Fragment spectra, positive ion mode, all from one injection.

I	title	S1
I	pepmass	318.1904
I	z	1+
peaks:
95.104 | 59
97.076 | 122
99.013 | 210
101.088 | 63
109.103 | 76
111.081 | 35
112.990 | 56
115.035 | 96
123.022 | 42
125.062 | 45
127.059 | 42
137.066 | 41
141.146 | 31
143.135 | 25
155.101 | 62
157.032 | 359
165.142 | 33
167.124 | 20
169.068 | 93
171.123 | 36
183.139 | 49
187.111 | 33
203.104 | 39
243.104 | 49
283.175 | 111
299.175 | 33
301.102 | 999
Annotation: The ion is C15H28NO6+. This scan alone may not settle the call. Much of the strong signal is not assigned to this ion. Retention 1.3 min.

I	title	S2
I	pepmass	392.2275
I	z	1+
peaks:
97.065 | 999 "C6H9O+"
99.044 | 941 "C5H7O2+"
99.080 | 316 "C6H11O+"
101.059 | 440 "C5H9O2+"
109.101 | 217 "C8H13+"
111.044 | 224 "C6H7O2+"
111.080 | 290 "C7H11O+"
113.060 | 936 "C6H9O2+"
115.075 | 632 "C6H11O2+"
123.081 | 512 "C8H11O+"
125.060 | 229 "C7H9O2+"
127.075 | 280 "C7H11O2+"
130.914 | 128
131.070 | 357 "C6H11O3+"
136.074 | 146
141.091 | 308 "C8H13O2+"
142.097 | 164
157.087 | 325 "C8H13O3+"
169.086 | 163 "C9H13O3+"
171.029 | 123 "C7H7O5+"
250.231 | 126
275.876 | 157
286.823 | 157
318.328 | 149
339.268 | 141
374.241 | 390
Annotation: Best ion formula, uncertain: C18H34NO8+. Estimated probability 0.64. Retention 1.2 min.

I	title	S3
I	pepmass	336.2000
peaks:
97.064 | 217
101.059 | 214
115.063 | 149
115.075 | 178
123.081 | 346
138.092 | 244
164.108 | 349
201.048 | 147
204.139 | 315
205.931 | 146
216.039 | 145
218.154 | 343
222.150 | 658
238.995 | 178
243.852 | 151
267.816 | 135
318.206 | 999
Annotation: Low-mass fragments fit 138.092 C8H12NO+, 115.075 C6H11O2+, 101.059 C5H9O2+, 97.064 C6H9O+. Retention 1.5 min.

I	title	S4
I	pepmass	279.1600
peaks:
109.065 | 44 "C7H9O+"
109.101 | 62 "C8H13+"
111.044 | 50 "C6H7O2+"
111.080 | 31 "C7H11O+"
121.101 | 40 "C9H13+"
123.081 | 62 "C8H11O+"
123.117 | 35 "C9H15+"
137.096 | 143 "C9H13O+"
139.112 | 52 "C9H15O+"
149.024 | 106 "C8H5O3+"
149.133 | 34 "C11H17+"
151.075 | 34 "C9H11O2+"
151.112 | 61 "C10H15O+"
151.148 | 35 "C11H19+"
163.112 | 40 "C11H15O+"
173.132 | 31 "C13H17+"
177.128 | 38 "C12H17O+"
191.105 | 58
191.143 | 42 "C13H19O+"
193.159 | 50 "C13H21O+"
201.163 | 31 "C15H21+"
203.144 | 31
219.101 | 46
219.138 | 52 "C14H19O2+"
219.174 | 44
221.116 | 56 "C13H17O3+"
233.116 | 41 "C14H17O3+"
233.154 | 68 "C15H21O2+"
243.138 | 94 "C16H19O2+"
243.174 | 33
243.211 | 38
261.111 | 64
261.148 | 117 "C16H21O3+"
261.185 | 102
261.222 | 126
279.158 | 999 "C16H23O4+ (precursor)"
Annotation: Ion C16H23O4+, likely [M+H]+ of C16H22O4; structure open. Estimated probability 0.74. Retention 1.6 min.
Ranked candidates for C16H22O4 [M+H]+: Dibutyl phthalate, CCCCOC(=O)c1ccccc1C(=O)OCCCC (10%); not listed (90%)

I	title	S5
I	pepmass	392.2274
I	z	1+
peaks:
97.065 | 947 "C6H9O+"
99.044 | 999 "C5H7O2+"
101.060 | 430 "C5H9O2+"
109.065 | 227 "C7H9O+"
111.044 | 234 "C6H7O2+"
111.081 | 174 "C7H11O+"
113.060 | 978 "C6H9O2+"
115.075 | 471 "C6H11O2+"
123.080 | 357 "C8H11O+"
127.076 | 243 "C7H11O2+"
131.070 | 379 "C6H11O3+"
137.096 | 292 "C9H13O+"
141.092 | 228 "C8H13O2+"
153.092 | 163
157.086 | 216 "C8H13O3+"
161.944 | 135
164.106 | 302 "C10H14NO+"
209.002 | 127
335.054 | 165
351.720 | 146
374.229 | 263
Annotation: Best ion formula, uncertain: C18H34NO8+. Estimated probability 0.64. Retention 1.5 min.

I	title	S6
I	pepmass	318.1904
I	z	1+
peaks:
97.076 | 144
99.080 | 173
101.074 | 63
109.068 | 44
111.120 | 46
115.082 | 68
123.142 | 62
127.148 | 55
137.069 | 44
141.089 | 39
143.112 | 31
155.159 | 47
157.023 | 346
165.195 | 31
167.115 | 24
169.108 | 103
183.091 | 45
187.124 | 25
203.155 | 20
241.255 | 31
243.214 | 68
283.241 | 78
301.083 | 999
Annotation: The ion is C15H28NO6+. This scan alone may not settle the call. Much of the strong signal is not assigned to this ion. Retention 1.5 min.

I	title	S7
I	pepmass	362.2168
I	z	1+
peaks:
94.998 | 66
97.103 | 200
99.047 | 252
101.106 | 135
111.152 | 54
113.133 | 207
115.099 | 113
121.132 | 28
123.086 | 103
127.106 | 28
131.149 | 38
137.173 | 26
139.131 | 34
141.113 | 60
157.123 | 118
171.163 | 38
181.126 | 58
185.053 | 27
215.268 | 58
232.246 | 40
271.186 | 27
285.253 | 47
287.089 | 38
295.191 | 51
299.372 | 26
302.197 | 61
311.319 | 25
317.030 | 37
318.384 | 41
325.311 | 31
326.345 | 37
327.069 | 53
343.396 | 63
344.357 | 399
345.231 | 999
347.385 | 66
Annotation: Low-mass fragments fit 141.113 C6H13N4+, 113.133 C8H17+. Retention 1.4 min.

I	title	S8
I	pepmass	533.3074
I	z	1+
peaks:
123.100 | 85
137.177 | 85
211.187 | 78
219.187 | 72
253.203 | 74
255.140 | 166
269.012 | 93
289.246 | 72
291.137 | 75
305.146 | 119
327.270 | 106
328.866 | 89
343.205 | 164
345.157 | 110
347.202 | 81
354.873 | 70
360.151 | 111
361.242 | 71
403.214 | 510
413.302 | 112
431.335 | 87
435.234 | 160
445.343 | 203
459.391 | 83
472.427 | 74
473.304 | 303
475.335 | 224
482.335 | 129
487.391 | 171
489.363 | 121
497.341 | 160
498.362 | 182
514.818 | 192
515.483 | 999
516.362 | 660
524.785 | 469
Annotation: Best ion formula, uncertain: C28H46NaO8+. This scan alone may not settle the call. Much of the strong signal is not assigned to this ion. Retention 1.4 min.

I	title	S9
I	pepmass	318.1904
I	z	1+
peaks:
95.085 | 42 "C7H11+"
97.065 | 430 "C6H9O+"
99.044 | 999 "C5H7O2+"
99.080 | 27
101.059 | 158 "C5H9O2+"
109.064 | 61 "C7H9O+"
109.101 | 36
111.043 | 43 "C6H7O2+"
111.080 | 46 "C7H11O+"
113.060 | 92 "C6H9O2+"
115.075 | 395 "C6H11O2+"
121.103 | 28
123.080 | 100 "C8H11O+"
125.059 | 47 "C7H9O2+"
137.096 | 37
139.076 | 28
141.091 | 66 "C8H13O2+"
143.070 | 42 "C7H11O3+"
145.050 | 38
155.105 | 22
157.086 | 442 "C8H13O3+"
165.092 | 25
169.087 | 39
174.790 | 21
203.091 | 34
264.265 | 26
283.117 | 25
Annotation: Ion C15H28NO6+, likely [M+NH4]+ of C15H24O6; structure open. Estimated probability 0.88. Retention 1.4 min.
Ranked candidates for C15H24O6 [M+NH4]+: CC=COC1C(C2COC(C)(C)O2)OC2OC(C)(C)OC21 (11%); not listed (89%)

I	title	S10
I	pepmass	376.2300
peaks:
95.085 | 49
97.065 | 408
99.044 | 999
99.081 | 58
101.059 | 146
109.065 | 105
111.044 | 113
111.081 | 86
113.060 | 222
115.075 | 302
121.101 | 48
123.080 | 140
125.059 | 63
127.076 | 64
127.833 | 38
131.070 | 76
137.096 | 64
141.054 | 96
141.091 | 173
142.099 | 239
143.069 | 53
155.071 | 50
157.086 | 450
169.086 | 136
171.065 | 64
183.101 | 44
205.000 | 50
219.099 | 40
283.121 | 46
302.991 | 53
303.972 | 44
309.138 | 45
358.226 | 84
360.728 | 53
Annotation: Low-mass fragments fit 157.086 C8H13O3+, 141.091 C8H13O2+, 137.096 C9H13O+, 131.070 C6H11O3+, 123.080 C8H11O+, 115.075 C6H11O2+, 113.060 C6H9O2+, 111.081 C7H11O+, 111.044 C6H7O2+, 109.065 C7H9O+, 101.059 C5H9O2+, 99.081 C6H11O+, 99.044 C5H7O2+, 97.065 C6H9O+. Retention 1.0 min.

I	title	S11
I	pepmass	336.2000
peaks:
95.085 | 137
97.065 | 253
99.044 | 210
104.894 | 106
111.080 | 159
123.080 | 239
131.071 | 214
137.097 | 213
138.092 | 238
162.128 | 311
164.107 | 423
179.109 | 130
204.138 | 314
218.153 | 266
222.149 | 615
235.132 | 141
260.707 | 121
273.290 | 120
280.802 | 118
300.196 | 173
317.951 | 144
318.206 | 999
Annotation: Low-mass fragments fit 164.107 C10H14NO+, 162.128 C11H16N+, 138.092 C8H12NO+, 123.080 C8H11O+, 111.080 C7H11O+, 99.044 C5H7O2+, 97.065 C6H9O+, 95.085 C7H11+. Retention 1.4 min.

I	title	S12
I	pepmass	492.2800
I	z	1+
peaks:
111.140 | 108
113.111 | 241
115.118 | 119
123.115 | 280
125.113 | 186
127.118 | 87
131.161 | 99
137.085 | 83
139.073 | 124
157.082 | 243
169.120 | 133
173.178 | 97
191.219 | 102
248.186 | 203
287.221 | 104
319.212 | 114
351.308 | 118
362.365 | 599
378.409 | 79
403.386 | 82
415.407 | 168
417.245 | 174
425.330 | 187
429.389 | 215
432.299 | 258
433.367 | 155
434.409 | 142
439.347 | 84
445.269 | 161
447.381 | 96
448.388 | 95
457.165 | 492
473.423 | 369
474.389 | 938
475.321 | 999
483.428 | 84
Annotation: Best ion formula, uncertain: C23H42NO10+. This scan alone may not settle the call. Much of the strong signal is not assigned to this ion. Retention 1.5 min.

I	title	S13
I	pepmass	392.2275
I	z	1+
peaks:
95.085 | 302 "C7H11+"
97.065 | 788 "C6H9O+"
99.044 | 999 "C5H7O2+"
99.080 | 181 "C6H11O+"
101.060 | 449 "C5H9O2+"
109.065 | 232 "C7H9O+"
111.080 | 277 "C7H11O+"
113.060 | 932 "C6H9O2+"
115.075 | 594 "C6H11O2+"
119.086 | 133 "C9H11+"
123.080 | 521 "C8H11O+"
127.075 | 218 "C7H11O2+"
131.070 | 212 "C6H11O3+"
137.095 | 208 "C9H13O+"
141.091 | 230 "C8H13O2+"
157.086 | 347 "C8H13O3+"
162.176 | 148
164.107 | 210 "C10H14NO+"
169.087 | 158 "C9H13O3+"
219.008 | 143
275.765 | 136
318.804 | 155
332.201 | 171
333.206 | 160
374.235 | 348
Annotation: Best ion formula, uncertain: C18H34NO8+. Estimated probability 0.64. Retention 1.0 min.

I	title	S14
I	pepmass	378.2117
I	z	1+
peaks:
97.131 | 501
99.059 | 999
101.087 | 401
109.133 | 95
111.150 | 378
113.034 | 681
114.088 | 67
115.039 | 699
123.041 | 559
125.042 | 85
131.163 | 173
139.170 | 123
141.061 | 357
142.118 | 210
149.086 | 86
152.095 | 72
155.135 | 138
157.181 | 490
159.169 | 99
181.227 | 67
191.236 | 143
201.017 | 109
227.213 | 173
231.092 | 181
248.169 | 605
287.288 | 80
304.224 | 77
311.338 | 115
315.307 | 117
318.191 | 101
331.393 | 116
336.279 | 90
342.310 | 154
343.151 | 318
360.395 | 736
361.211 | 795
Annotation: Mass differences fit C2H4O2 to 318.191. Low-mass fragments fit 115.039 C5H7O3+. Retention 1.3 min.

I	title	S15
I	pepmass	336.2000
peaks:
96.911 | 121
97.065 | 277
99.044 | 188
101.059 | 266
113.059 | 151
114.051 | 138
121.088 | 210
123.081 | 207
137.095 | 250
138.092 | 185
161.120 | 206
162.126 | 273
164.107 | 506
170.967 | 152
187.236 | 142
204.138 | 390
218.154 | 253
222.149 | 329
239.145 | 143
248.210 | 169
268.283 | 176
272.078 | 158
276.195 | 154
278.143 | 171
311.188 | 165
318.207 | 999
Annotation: Low-mass fragments fit 164.107 C10H14NO+, 123.081 C8H11O+, 113.059 C6H9O2+, 101.059 C5H9O2+, 99.044 C5H7O2+, 97.065 C6H9O+. Retention 1.2 min.

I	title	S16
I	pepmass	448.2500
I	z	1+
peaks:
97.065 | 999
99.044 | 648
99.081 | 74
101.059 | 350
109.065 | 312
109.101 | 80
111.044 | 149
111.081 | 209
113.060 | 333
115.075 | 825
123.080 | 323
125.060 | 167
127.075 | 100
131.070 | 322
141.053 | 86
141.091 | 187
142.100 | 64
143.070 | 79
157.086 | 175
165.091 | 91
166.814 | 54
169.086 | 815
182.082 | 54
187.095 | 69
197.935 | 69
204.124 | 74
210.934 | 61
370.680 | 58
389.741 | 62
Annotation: Low-mass fragments fit 157.086 C8H13O3+, 143.070 C7H11O3+, 141.091 C8H13O2+, 131.070 C6H11O3+, 127.075 C7H11O2+, 125.060 C7H9O2+, 123.080 C8H11O+, 115.075 C6H11O2+, 113.060 C6H9O2+, 111.081 C7H11O+, 111.044 C6H7O2+, 109.101 C8H13+, 109.065 C7H9O+, 101.059 C5H9O2+, 99.081 C6H11O+, 99.044 C5H7O2+, 97.065 C6H9O+. Formula candidates: C25H38NO4S+ (95% of fragment height). Retention 1.2 min.

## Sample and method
Sample origin: Homo sapiens
Acquired on: LTQ Orbitrap Velos
Preparation in this study: Lipids extracted from cell monolayers by chloroform/methanol (MPLEx); lipid phase analysed by LC-MS/MS on an LTQ Orbitrap Velos, positive mode.
Study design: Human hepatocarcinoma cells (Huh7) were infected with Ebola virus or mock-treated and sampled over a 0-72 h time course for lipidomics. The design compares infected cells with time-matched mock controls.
Material: hepatocarcinoma cell line cells
Extract: chloroform/methanol lipid phase (MPLEx)
Treatment: Ebola virus infection
Method: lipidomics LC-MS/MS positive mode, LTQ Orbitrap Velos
Time: 72 h
Project: Hepatocarcinoma cell line Lipidome response to Ebola (GNPS)
Tags: omics, lipidomics, Ebola
Repository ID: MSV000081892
